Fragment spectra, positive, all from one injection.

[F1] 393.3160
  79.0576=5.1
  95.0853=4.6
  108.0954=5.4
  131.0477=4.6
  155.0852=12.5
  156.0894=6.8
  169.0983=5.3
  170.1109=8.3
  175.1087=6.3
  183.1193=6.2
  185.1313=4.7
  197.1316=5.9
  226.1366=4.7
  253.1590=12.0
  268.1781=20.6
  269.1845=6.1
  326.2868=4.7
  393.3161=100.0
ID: Small ions: 95.0853 C7H11+. It comes off at 504 s.

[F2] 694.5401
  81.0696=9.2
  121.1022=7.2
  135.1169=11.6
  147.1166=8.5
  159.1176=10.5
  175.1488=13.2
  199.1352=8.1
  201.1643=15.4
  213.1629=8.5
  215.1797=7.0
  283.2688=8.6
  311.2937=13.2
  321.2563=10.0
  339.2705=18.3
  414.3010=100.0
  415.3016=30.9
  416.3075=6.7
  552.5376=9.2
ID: Small ions: 159.1176 C12H15+, 147.1166 C11H15+, 135.1169 C10H15+, 81.0696 C6H9+. It comes off at 507 s.

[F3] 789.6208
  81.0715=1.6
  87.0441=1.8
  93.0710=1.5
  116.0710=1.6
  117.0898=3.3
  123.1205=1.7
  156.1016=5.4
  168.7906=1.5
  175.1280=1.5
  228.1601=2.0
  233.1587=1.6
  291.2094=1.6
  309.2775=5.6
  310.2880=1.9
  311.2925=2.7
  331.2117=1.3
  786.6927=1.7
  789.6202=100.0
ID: Small ions: 116.0710 C5H10NO2+, 87.0441 C4H7O2+. It comes off at 519 s.

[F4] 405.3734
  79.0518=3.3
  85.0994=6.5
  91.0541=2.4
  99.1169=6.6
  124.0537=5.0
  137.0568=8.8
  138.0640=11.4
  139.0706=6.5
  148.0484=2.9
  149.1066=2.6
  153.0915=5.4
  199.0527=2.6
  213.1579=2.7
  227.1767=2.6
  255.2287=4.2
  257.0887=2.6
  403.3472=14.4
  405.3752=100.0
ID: Small ions: 153.0915 C9H13O2+, 99.1169 C7H15+, 91.0541 C7H7+. Possible markers: 91.0541 (benzyl or tropylium). It comes off at 520 s.

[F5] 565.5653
  81.0705=14.7 "C6H9+"
  95.0861=9.5 "C7H11+"
  97.1035=11.7
  109.1014=10.9 "C8H13+"
  265.2512=38.4
  266.2881=12.9
  281.2968=12.4
  282.2790=100.0 "C18H36NO+"
  283.2840=23.9
  284.3043=10.7
  299.3103=18.0
  309.3288=24.6
  310.3114=82.4 "C20H40NO+"
  311.3147=17.0
  327.3384=11.8 "C20H43N2O+"
  550.5184=17.3
  552.5359=17.8
  565.5656=49.0 "precursor"
ID: Tentative composition C36H73N2O2+. This spectrum alone may not be enough to confirm it. It comes off at 529 s.
Ranked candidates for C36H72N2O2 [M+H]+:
7% N-[2-(hexadecanoylamino)ethyl]octadecanamide, CCCCCCCCCCCCCCCCCC(=O)NCCNC(=O)CCCCCCCCCCCCCCC
3% CCCCCCCCCCCCCCCC(=O)NCCN(CC)C(=O)CCCCCCCCCCCCCCC (in silico)
90% other

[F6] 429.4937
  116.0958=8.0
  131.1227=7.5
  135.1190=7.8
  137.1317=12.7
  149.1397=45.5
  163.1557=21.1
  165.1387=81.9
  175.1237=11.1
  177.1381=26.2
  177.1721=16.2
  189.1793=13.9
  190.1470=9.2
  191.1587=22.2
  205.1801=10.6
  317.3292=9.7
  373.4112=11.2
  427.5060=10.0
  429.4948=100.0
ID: Small ions: 165.1387 C10H17N2+, 163.1557 C6H19N4O+, 149.1397 C5H17N4O+. It comes off at 535 s.

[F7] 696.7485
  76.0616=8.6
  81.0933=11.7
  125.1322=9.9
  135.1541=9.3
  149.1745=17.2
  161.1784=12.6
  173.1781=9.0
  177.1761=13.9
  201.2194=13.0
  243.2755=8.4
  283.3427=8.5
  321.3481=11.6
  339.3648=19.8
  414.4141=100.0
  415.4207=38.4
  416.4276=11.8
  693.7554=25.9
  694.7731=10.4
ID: Small ions: 125.1322 C9H17+. It comes off at 536 s.

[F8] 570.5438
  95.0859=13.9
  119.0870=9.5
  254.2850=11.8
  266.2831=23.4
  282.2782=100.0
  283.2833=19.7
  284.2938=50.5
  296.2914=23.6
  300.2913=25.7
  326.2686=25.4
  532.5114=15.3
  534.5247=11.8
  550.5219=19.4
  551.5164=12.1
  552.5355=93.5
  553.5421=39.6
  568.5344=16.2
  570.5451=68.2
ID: Tentative composition C35H72NO4+. A better scan would help confirm this. It comes off at 540 s.

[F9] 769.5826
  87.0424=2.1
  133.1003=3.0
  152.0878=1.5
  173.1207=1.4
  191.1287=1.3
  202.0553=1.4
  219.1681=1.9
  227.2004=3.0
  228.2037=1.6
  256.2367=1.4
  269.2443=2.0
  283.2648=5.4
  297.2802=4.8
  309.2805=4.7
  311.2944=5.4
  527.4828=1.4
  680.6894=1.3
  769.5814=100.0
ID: Unassigned. It comes off at 540 s.

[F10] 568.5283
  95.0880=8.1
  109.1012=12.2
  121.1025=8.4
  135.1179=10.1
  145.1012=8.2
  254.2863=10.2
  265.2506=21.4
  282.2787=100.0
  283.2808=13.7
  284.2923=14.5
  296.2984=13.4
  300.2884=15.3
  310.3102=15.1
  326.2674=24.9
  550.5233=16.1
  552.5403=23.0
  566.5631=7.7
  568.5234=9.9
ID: Small ions: 145.1012 C11H13+, 109.1012 C8H13+. Tentative formulas, best first: C35H70NO4+ (score 0.10, explains 26%). It comes off at 541 s.

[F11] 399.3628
  95.0863=4.6 "C7H11+"
  97.0650=22.8 "C6H9O+"
  97.1016=5.2 "C7H13+"
  107.0851=3.6 "C8H11+"
  109.0654=37.5 "C7H9O+"
  109.1001=3.1
  121.1038=7.3
  123.0815=6.0 "C8H11O+"
  131.0858=3.2 "C10H11+"
  133.1015=7.9 "C10H13+"
  149.1260=3.3
  163.1627=3.3
  169.1139=2.9
  171.1178=3.7 "C13H15+"
  173.1331=3.4 "C13H17+"
  381.3345=4.1
  381.3607=4.3
  399.3624=100.0 "precursor"
ID: Likely formula C28H46O ([M+H]+, ion C28H47O+). It comes off at 542 s.
Ranked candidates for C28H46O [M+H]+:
31% CCC(C)CCCC(C)C1CCC2C3CCC4=CC(=O)CCC4(C)C3CCC12C
16% campest-4-en-3-one, CC(C)C(C)CCC(C)C1CCC2C3CCC4=CC(=O)CCC4(C)C3CCC12C
5% CC(C)CCCC(C)C1CCC2C3C(C)CC4=CC(=O)CCC4(C)C3CCC12C
4% CCC(CCCC(C)C)C1CCC2C3CCC4=CC(=O)CCC4(C)C3CCC12C
44% other

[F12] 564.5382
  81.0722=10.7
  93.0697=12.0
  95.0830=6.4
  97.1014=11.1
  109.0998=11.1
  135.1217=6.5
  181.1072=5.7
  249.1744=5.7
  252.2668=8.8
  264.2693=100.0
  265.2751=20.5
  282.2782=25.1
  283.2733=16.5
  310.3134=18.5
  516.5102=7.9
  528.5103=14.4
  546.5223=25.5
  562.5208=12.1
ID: Small ions: 97.1014 C7H13+, 93.0697 C7H9+. It comes off at 550 s.

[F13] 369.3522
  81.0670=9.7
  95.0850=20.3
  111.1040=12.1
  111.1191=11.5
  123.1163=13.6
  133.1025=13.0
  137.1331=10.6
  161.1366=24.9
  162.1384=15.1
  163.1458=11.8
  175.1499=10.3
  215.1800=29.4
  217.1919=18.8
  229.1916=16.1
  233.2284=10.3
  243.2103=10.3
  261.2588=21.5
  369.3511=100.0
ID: Ion formula C27H45+; adduct and structure open. It comes off at 551 s.

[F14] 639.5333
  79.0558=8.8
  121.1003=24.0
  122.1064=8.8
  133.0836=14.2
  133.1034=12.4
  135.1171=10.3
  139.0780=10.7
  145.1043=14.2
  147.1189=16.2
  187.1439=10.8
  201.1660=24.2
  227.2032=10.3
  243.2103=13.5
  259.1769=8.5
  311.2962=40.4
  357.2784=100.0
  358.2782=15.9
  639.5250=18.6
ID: Tentative composition C42H71O4+. A better scan would help confirm this. It comes off at 552 s.

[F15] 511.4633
  85.1060=5.4
  95.0845=7.4
  101.0577=4.0
  117.0702=4.3 "C9H9+"
  143.0713=17.1
  144.0812=100.0 "C10H10N+"
  145.0835=9.7
  151.0771=4.5
  161.1082=28.5 "C10H13N2+"
  175.0732=5.5
  185.1754=4.9
  271.2838=4.0
  282.2932=5.0
  410.3833=4.4
  493.4372=4.8
  494.4543=6.4
  509.4028=4.0
  511.4691=26.6 "precursor"
ID: Tentatively tryptamine-C24:0, CCCCCCCCCCCCCCCCCCCCCCCC(=O)NCCc1c[nH]c2ccccc12 or a related isomer (C34H58N2O, [M+H]+). It comes off at 552 s.
Ranked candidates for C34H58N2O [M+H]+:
67% tryptamine-C24:0, CCCCCCCCCCCCCCCCCCCCCCCC(=O)NCCc1c[nH]c2ccccc12
8% N-(2-indol-1-ylethyl)tetracosanamide, CCCCCCCCCCCCCCCCCCCCCCCC(=O)NCCn1ccc2ccccc21
25% other

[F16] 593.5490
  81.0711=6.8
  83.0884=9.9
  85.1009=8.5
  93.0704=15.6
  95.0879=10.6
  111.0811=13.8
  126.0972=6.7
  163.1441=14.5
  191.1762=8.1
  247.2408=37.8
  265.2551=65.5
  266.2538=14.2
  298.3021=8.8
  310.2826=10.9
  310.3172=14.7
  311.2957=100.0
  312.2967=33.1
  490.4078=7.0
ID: Tentative composition C38H73O4+. A better scan would help confirm this. It comes off at 561 s.

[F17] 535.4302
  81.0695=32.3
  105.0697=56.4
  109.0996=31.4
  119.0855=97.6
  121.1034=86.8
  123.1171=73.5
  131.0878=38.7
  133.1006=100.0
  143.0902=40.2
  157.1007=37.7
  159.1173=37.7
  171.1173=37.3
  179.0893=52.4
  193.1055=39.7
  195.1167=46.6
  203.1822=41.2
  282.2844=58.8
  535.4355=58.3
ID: Small ions: 171.1173 C13H15+, 159.1173 C12H15+, 123.1171 C9H15+, 119.0855 C9H11+, 105.0697 C8H9+, 81.0695 C6H9+. It comes off at 564 s.

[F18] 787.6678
  124.0860=3.0
  283.2646=100.0 "C18H35O2+"
  284.2698=16.5
  311.2946=93.5 "C20H39O2+"
  312.2952=18.8
ID: Tentatively CCCCCCCCCCCCCCCCCC(=O)OCCOCCOCCOCCOCCOCCOC(=O)CCCCCCCCCCCCCCC or a related isomer (C46H90O9, [M+H]+). It comes off at 576 s.
Ranked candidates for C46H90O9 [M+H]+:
38% CCCCCCCCCCCCCCCCCC(=O)OCCOCCOCCOCCOCCOCCOC(=O)CCCCCCCCCCCCCCC
62% other

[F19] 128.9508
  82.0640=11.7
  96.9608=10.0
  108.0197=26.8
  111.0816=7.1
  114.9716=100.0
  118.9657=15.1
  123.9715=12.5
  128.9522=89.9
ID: Reads as inorganic or metal-containing ion. It comes off at 632 s.

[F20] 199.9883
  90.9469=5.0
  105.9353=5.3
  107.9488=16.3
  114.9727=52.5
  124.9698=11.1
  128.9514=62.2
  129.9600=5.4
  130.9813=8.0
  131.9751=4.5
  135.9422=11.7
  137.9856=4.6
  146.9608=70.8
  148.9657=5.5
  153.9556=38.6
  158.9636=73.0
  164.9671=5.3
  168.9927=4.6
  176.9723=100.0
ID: Reads as inorganic or metal-containing ion. It comes off at 675 s.

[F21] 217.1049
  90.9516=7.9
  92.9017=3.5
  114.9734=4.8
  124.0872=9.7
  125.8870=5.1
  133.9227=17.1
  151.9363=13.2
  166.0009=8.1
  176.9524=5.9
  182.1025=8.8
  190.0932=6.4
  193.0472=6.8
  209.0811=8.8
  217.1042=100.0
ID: Mass differences fit HCN to 190.0932. Small ions: 124.0872 C6H10N3+. It comes off at 679 s.

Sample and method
Source: Homo sapiens
Instrument: maXis
Study design: Fecal samples from American Gut Project participants, a subset chosen for high or low plant consumption.
Preparation in this study: Fecal samples extracted with ethanol; C18 reversed-phase UPLC on a Bruker maXis Impact, positive-mode LC-MS/MS.
Material: feces
Extract: ethanol
Method: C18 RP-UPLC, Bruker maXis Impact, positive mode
Title: AGP high/low plant consumption subset
